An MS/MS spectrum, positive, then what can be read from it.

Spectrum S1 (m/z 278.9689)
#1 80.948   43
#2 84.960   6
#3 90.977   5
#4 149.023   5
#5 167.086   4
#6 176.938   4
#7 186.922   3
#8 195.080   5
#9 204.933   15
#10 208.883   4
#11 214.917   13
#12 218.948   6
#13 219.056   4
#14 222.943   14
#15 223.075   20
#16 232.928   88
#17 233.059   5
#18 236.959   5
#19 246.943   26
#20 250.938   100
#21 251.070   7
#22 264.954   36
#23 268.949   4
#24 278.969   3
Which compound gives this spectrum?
Reads as inorganic or metal-containing ion. Retention time: 1488 s.

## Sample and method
Acquired on: Q Exactive HF
Material: river surface water
Setting: river, Luxembourg monitoring
Method: LC-HRMS Q Exactive HF, positive mode
Extract: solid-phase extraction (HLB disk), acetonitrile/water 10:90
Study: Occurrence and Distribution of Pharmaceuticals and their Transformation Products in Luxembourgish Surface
